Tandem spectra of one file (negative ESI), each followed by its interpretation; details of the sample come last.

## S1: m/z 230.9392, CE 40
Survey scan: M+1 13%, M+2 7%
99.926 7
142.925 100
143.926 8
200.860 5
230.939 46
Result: Reads as inorganic or metal-containing ion. Elutes at 813 s.

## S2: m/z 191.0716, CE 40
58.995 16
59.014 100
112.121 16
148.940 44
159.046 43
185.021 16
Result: Neutral losses: CH4O to 159.046. No formula scored well. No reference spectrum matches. Elutes at 815 s.

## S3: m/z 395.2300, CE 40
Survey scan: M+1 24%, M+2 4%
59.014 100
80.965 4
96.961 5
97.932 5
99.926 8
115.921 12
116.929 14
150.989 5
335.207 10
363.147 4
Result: Candidate ion formulas, none certain: C18H35O9- (score 0.25, explains 30%). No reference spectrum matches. Elutes at 816 s.

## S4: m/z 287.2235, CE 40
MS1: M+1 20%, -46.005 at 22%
59.014 100 C2H3O2-
61.894 12
85.030 17 C4H5O2-
142.925 21
208.915 10
287.225 26 precursor
Result: Tentative composition C16H31O4-. Elutes at 816 s.

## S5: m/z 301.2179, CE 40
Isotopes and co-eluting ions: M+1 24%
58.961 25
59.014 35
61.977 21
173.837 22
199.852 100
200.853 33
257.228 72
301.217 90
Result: Composition C20H29O2-; not identified further. Some main peaks are unassigned, so the spectrum may be mixed. Elutes at 816 s.

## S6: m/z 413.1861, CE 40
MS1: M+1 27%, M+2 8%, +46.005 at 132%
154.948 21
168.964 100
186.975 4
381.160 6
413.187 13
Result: Candidate ion formulas, none certain: C17H33O9S- (score 0.14, explains 50%). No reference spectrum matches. Elutes at 817 s.

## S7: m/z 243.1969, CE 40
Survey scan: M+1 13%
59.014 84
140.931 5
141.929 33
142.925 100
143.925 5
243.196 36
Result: Composition C14H27O3-; not identified further. Elutes at 817 s.

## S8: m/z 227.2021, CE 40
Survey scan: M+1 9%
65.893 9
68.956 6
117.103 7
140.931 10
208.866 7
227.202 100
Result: Tentative composition C14H27O2-. Elutes at 817 s.

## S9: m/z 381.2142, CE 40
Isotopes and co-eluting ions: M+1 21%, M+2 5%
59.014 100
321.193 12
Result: Neutral losses: C2H4O2 to 321.193. Candidate ion formulas, none certain: C17H33O9- (score 0.89, explains 84%); C18H37O4S2- (score 0.10, explains 100%). If C17H33O9-: fragment formulas: 321.193 C15H29O7-, 59.014 C2H3O2-. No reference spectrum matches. Elutes at 819 s.

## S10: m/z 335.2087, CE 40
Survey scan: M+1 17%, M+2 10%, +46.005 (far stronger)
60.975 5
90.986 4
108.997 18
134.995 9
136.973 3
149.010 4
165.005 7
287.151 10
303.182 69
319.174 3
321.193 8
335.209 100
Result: Neutral losses: CH4O to 303.182. Candidate ion formulas, none certain: C16H31O7- (score 0.50, explains 38%). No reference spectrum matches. Elutes at 820 s.

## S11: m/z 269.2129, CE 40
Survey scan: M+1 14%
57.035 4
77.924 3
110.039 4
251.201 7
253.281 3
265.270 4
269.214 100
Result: Composition C16H29O3-; not identified further. Elutes at 820 s.

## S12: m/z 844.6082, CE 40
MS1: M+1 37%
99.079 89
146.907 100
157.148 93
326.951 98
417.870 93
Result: Tentative composition C46H87NO10P-. This scan alone may not settle the call. Some main peaks are unassigned, so the spectrum may be mixed. Elutes at 820 s.

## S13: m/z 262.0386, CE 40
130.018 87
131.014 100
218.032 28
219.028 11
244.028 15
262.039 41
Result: Reads as metal adduct ion. Elutes at 820 s.

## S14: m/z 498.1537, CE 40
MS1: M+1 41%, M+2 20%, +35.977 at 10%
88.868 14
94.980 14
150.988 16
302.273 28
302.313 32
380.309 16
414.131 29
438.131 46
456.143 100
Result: Neutral losses: C2H2O to 456.143, C2H4O2 to 438.131. No formula scored well. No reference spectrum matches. Elutes at 821 s.

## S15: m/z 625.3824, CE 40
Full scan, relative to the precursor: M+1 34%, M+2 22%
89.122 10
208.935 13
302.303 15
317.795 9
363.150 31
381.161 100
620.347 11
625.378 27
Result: Candidate ion formulas, none certain: C34H59O6P2- (score 0.10, explains 48%). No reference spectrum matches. Elutes at 821 s.

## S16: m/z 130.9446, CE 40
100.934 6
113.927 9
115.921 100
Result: Reads as inorganic or metal-containing ion. Elutes at 821 s.

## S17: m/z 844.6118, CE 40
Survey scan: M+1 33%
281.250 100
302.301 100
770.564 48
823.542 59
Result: Tentative composition C46H87NO10P-. Elutes at 822 s.

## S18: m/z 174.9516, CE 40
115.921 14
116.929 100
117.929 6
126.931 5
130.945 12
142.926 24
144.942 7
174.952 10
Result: Reads as inorganic or metal-containing ion. Elutes at 822 s.

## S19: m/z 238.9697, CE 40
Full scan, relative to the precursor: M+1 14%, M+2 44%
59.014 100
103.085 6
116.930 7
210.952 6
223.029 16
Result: Candidate ion formulas, none certain: C6H7O6S2- (score 0.54, explains 46%). The first would be C6H8O6S2 as [M-H]-. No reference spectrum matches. Elutes at 822 s.

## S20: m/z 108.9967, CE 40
76.970 100 CHO2S- (loss of CH4O)
82.916 6
94.981 23 CH3O3S- (loss of CH2)
108.997 32 precursor
Result: Ion C2H5O3S-, likely [M-H]- of C2H6O3S; structure open. Elutes at 823 s.
Possible structures for C2H6O3S [M-H]- (probability): C=S(=O)(O)OC, p=0.27; Methyl methanesulfonate, COS(C)(=O)=O, p=0.05; Ethanesulfonic acid, CCS(=O)(=O)O, p=0.03; not listed, p=0.65

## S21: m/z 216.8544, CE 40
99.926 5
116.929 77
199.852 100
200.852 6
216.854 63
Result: Reads as inorganic or metal-containing ion. Elutes at 823 s.

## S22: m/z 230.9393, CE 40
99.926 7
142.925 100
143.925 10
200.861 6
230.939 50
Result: Reads as inorganic or metal-containing ion. Elutes at 824 s.

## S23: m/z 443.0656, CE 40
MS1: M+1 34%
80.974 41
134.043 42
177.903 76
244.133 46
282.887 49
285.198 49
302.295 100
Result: Reads as inorganic or metal-containing ion. This scan alone may not settle the call. Elutes at 824 s.

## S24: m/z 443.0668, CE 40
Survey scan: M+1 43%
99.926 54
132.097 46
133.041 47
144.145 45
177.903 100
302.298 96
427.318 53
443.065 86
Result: Reads as inorganic or metal-containing ion. This scan alone may not settle the call. Elutes at 825 s.

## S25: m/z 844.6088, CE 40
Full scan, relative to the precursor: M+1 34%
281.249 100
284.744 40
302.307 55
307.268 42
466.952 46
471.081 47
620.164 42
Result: Tentative composition C46H87NO10P-. Some main peaks are unassigned, so the spectrum may be mixed. Elutes at 825 s.

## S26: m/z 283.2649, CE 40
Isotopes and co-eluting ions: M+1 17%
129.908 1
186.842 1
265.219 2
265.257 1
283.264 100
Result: Composition C18H35O2-; not identified further. May be an in-source fragment. Elutes at 825 s.

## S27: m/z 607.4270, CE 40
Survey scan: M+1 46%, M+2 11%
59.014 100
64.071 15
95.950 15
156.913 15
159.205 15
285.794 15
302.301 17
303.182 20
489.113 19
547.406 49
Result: Neutral losses: C2H4O2 to 547.406. Candidate ion formulas, none certain: C32H65O6P2- (score 0.42, explains 43%). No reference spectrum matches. Elutes at 825 s.

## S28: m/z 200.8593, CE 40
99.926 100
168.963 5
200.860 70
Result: Reads as inorganic or metal-containing ion. Elutes at 825 s.

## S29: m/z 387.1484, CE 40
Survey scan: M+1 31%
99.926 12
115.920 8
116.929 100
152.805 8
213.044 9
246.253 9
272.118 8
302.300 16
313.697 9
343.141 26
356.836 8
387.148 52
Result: Probably not a sample metabolite as such: iron adduct ion, FeC17H31O6-. Elutes at 826 s.

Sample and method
Source: Mus musculus
MS platform: Thermo Q Exactive HF hybrid Orbitrap
Run details: genotype: wild type; material: anterior cingulate cortex; strain: C57 (wild-type control for Shank3b); chromatography: Reversed phase; Thermo Hypersil GOLD aQ (100 x 2.1mm,1.9um); sample source: Anterior Cingulate Cortex; treatment: WT
Dataset: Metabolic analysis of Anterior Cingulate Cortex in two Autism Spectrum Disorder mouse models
